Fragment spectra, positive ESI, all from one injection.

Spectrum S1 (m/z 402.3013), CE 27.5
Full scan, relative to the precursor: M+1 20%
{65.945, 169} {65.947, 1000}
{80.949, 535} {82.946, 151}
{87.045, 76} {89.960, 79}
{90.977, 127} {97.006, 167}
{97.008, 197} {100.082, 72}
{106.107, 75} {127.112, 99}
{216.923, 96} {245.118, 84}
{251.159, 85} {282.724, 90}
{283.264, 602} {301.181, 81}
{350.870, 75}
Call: Best ion formula, uncertain: C25H40NO3+. A better scan would help confirm this. Much of the strong signal is not assigned to this ion. Retention 4.1 min.

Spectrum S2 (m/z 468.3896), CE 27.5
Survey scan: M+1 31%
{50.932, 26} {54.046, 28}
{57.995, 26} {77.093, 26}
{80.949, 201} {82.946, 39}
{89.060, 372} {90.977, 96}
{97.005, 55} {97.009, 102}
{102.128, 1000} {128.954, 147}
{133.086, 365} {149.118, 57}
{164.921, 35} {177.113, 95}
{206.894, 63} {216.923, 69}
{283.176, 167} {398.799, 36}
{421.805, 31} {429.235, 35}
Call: Best ion formula, uncertain: C24H54NO7+. Class: Organooxygen compounds. A better scan would help confirm this. (p = 0.79). Retention 4.1 min.
Peak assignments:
149.118 = C7H17O3+
283.176 = C12H27O7+ (C12H27N lost)

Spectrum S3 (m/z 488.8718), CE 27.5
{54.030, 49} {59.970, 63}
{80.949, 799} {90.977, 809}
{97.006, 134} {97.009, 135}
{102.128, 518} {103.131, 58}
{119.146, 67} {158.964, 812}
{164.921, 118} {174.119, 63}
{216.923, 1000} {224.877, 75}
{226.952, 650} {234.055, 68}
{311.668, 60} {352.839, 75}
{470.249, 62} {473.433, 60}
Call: Likely inorganic or metal-containing ion. (p = 0.80) The spectrum may be mixed. Retention 4.1 min.

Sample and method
Organism or sample type: Homo sapiens
Instrument: Thermo Q Exactive Orbitrap
Sample: method: hexane phase; reversed phase C18; positive mode; material: Adipocyte spheroids; extract: hexane phase; treatment: adipogenic differentiation cocktail; strain: TERT-hWA; time: day 0
Data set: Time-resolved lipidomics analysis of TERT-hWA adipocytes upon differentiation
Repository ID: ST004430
